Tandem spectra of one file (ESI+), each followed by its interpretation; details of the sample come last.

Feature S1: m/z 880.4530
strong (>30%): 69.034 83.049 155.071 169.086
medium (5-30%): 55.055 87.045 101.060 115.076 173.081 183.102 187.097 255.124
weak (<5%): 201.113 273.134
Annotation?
By mass alone: 155.071 C8H11O3+, 115.076 C6H11O2+, 87.045 C4H7O2+, 83.049 C5H7O+, 69.034 C4H5O+, 55.055 C4H7+. Formula: undetermined. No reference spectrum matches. RT = 4.8 min

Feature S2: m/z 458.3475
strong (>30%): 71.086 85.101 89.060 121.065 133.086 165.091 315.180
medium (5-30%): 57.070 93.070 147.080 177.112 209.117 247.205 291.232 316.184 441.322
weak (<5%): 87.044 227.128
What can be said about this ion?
[M+NH4]+ of C25H44O6; a weak lead is CCCCCCCCCc1ccc(OCCOCCOCCOCCOCCO)cc1 or something close to it. Class: Benzene and substituted derivatives. (p = 0.51). RT = 4.8 min.
Ranked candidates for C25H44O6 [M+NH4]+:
  CCCCCCC(C)(C)c1ccc(OCCOCCOCCOCCOCCO)cc1, p=0.28
  CCCCCCCCCc1ccc(OCCOCCOCCOCCOCCO)cc1, p=0.14
  other, p=0.58
Annotated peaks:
  441.322 C25H45O6+ loss of NH3
  315.180 C16H27O6+
  247.205 C17H27O+
  227.128 C12H19O4+
  209.117 C12H17O3+
  165.091 C10H13O2+
  147.080 C10H11O+
  121.065 C8H9O+
  93.070 C7H9+
  87.044 C4H7O2+
  85.101 C6H13+
  71.086 C5H11+
  57.070 C4H9+

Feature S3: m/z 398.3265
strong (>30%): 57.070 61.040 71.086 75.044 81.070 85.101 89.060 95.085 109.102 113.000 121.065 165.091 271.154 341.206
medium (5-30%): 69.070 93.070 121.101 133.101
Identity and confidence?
Ion formula probably C23H44NO4+. (p = 0.51). RT = 4.8 min.
Annotated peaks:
  165.091 C10H13O2+
  133.101 C10H13+
  121.101 C9H13+
  121.065 C8H9O+
  109.102 C8H13+
  95.085 C7H11+
  93.070 C7H9+
  85.101 C6H13+
  81.070 C6H9+
  75.044 C3H7O2+
  71.086 C5H11+
  69.070 C5H9+
  57.070 C4H9+

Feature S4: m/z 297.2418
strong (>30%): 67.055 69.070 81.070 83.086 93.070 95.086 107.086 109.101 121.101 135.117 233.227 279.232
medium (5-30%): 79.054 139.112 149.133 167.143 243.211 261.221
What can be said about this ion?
The ion is C18H33O3+. (p = 1.00). RT = 4.8 min.
Annotated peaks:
  279.232 C18H31O2+ loss of H2O
  261.221 C18H29O+ loss of 2 H2O
  243.211 C18H27+ loss of 3 H2O
  233.227 C17H29+ loss of CH2O2 + H2O
  167.143 C11H19O+
  149.133 C11H17+
  139.112 C9H15O+
  135.117 C10H15+
  121.101 C9H13+
  109.101 C8H13+
  107.086 C8H11+
  95.086 C7H11+
  93.070 C7H9+
  83.086 C6H11+
  81.070 C6H9+
  79.054 C6H7+
  69.070 C5H9+
  67.055 C5H7+

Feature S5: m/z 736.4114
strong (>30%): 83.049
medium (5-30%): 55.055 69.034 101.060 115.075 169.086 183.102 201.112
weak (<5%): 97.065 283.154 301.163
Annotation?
Ion formula probably C35H62NO15+. (p = 0.66). RT = 4.8 min.
Annotated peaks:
  201.112 C10H17O4+
  183.102 C10H15O3+
  169.086 C9H13O3+
  115.075 C6H11O2+
  101.060 C5H9O2+
  83.049 C5H7O+
  69.034 C4H5O+
  55.055 C4H7+

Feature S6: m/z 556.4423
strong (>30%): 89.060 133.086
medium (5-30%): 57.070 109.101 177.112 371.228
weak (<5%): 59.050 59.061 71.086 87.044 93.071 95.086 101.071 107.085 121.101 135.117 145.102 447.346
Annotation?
[M+NH4]+ of C28H58O9; probably Octaethylene glycol monododecyl ether, CCCCCCCCCCCCOCCOCCOCCOCCOCCOCCOCCOCCO or a near isomer. Class: Organooxygen compounds. (p = 0.73). RT = 4.8 min.
Ranked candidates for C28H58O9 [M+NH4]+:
  Octaethylene glycol monododecyl ether, CCCCCCCCCCCCOCCOCCOCCOCCOCCOCCOCCOCCO, p=0.73
  other, p=0.27
Annotated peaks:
  371.228 C16H35O9+
  177.112 C8H17O4+
  133.086 C6H13O3+
  109.101 C8H13+
  89.060 C4H9O2+
  87.044 C4H7O2+
  57.070 C4H9+

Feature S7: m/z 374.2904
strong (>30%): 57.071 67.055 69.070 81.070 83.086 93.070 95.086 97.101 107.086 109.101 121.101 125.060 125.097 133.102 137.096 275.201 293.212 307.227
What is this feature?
Ion C20H40NO5+, likely [M+NH4]+ of C20H36O5; structure open. (p = 0.78). RT = 4.8 min.
Annotated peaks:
  307.227 C19H31O3+ loss of CH9NO2
  293.212 C18H29O3+ loss of C2H11NO2
  275.201 C18H27O2+ loss of C2H13NO3
  137.096 C9H13O+
  133.102 C10H13+
  125.097 C8H13O+
  125.060 C7H9O2+
  121.101 C9H13+
  109.101 C8H13+
  107.086 C8H11+
  97.101 C7H13+
  95.086 C7H11+
  93.070 C7H9+
  83.086 C6H11+
  81.070 C6H9+
  69.070 C5H9+
  67.055 C5H7+
  57.071 C4H9+

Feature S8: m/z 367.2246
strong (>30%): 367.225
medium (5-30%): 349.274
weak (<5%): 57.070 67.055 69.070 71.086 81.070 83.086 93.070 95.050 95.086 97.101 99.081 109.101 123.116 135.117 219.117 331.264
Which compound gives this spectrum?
Ion formula probably C19H36KO4+. Another ion of the same compound would help confirm this. (p = 0.64). RT = 4.8 min.
Annotated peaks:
  367.225 precursor
  135.117 C10H15+
  123.116 C9H15+
  109.101 C8H13+
  99.081 C6H11O+
  97.101 C7H13+
  95.086 C7H11+
  95.050 C6H7O+
  93.070 C7H9+
  83.086 C6H11+
  81.070 C6H9+
  71.086 C5H11+
  69.070 C5H9+
  67.055 C5H7+
  57.070 C4H9+

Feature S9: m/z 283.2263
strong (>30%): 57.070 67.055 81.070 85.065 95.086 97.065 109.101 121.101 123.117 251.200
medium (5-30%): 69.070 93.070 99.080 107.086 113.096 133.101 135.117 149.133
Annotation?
A weak lead: FA 16:2;O methyl ester, C17H30O3, [M+H]+. (p = 0.50). RT = 4.9 min.
Annotated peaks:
  251.200 C16H27O2+ loss of CH4O
  149.133 C11H17+
  135.117 C10H15+
  133.101 C10H13+
  123.117 C9H15+
  121.101 C9H13+
  113.096 C7H13O+
  109.101 C8H13+
  107.086 C8H11+
  99.080 C6H11O+
  97.065 C6H9O+
  95.086 C7H11+
  93.070 C7H9+
  85.065 C5H9O+
  81.070 C6H9+
  69.070 C5H9+
  67.055 C5H7+
  57.070 C4H9+

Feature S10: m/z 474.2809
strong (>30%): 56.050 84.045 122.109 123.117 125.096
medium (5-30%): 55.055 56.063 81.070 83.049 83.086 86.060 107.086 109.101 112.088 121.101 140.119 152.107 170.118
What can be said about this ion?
Ion C22H40N3O8+, likely [M+NH4]+ of C22H36N2O8; structure open. Another ion of the same compound would help confirm this. (p = 0.81). RT = 4.9 min.
Annotated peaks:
  170.118 C9H16NO2+
  152.107 C9H14NO+
  140.119 C7H14N3+
  125.096 C8H13O+
  123.117 C9H15+
  121.101 C9H13+
  109.101 C8H13+
  107.086 C8H11+
  86.060 C4H8NO+
  84.045 C4H6NO+
  83.086 C6H11+
  83.049 C5H7O+
  81.070 C6H9+
  56.050 C3H6N+
  55.055 C4H7+

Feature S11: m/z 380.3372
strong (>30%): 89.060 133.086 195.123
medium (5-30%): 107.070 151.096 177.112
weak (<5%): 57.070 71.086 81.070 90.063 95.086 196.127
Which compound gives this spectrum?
[M+NH4]+ of C20H42O5; a weak lead is 3,6,9,12-Tetraoxatetracosan-1-ol, CCCCCCCCCCCCOCCOCCOCCOCCO or something close to it. Class: Organooxygen compounds. (p = 0.69). RT = 4.9 min.
Ranked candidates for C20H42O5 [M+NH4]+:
  3,6,9,12-Tetraoxatetracosan-1-ol, CCCCCCCCCCCCOCCOCCOCCOCCO, p=0.69
  2-[2-[2-(2-dodecan-2-yloxyethoxy)ethoxy]ethoxy]ethanol, CCCCCCCCCCC(C)OCCOCCOCCOCCO, p=0.09
  2-[2-[2-(2-dodecan-3-yloxyethoxy)ethoxy]ethoxy]ethanol, CCCCCCCCCC(CC)OCCOCCOCCOCCO, p=0.06
  other, p=0.16
Annotated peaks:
  195.123 C8H19O5+
  151.096 C6H15O4+
  107.070 C4H11O3+

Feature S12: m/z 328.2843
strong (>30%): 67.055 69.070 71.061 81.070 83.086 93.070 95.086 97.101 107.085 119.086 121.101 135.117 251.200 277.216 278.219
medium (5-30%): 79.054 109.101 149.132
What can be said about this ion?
Ion C19H38NO3+, likely [M+NH4]+ of C19H34O3; structure open. (p = 0.81). RT = 4.9 min.
Annotated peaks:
  251.200 C16H27O2+ loss of C3H11NO
  149.132 C11H17+
  135.117 C10H15+
  121.101 C9H13+
  119.086 C9H11+
  109.101 C8H13+
  107.085 C8H11+
  97.101 C7H13+
  95.086 C7H11+
  93.070 C7H9+
  83.086 C6H11+
  81.070 C6H9+
  79.054 C6H7+
  69.070 C5H9+
  67.055 C5H7+

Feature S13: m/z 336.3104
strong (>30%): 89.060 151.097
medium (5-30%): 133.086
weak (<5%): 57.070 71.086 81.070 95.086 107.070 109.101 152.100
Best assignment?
[M+NH4]+ of C18H38O4; probably Triethylene Glycol Monododecyl Ether, CCCCCCCCCCCCOCCOCCOCCO or a near isomer. Class: Organooxygen compounds. (p = 0.78). RT = 4.9 min.
Ranked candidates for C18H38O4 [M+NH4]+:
  Triethylene Glycol Monododecyl Ether, CCCCCCCCCCCCOCCOCCOCCO, p=0.78
  2-[2-(2-dodecan-2-yloxyethoxy)ethoxy]ethanol, CCCCCCCCCCC(C)OCCOCCOCCO, p=0.05
  2-[2-(2-dodecan-3-yloxyethoxy)ethoxy]ethanol, CCCCCCCCCC(CC)OCCOCCOCCO, p=0.04
  other, p=0.13
Annotated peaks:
  151.097 C6H15O4+
  107.070 C4H11O3+

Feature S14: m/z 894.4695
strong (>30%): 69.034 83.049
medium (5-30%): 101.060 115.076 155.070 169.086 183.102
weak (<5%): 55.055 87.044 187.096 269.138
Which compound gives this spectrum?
By mass alone: 115.076 C6H11O2+, 83.049 C5H7O+, 69.034 C4H5O+. Formula: undetermined. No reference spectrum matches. RT = 4.9 min

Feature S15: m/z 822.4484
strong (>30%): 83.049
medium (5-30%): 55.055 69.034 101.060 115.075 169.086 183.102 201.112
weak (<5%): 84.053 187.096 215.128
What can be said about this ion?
Ion formula probably C39H68NO17+. (p = 0.51). RT = 4.9 min.
Annotated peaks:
  201.112 C10H17O4+
  183.102 C10H15O3+
  169.086 C9H13O3+
  115.075 C6H11O2+
  101.060 C5H9O2+
  83.049 C5H7O+
  69.034 C4H5O+
  55.055 C4H7+

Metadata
Source given for the study: environmental samples
Instrument: Q Exactive
Preparation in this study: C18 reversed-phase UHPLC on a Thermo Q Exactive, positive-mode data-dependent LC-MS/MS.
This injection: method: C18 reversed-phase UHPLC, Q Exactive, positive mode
Title: EMP 500 Metabolomics
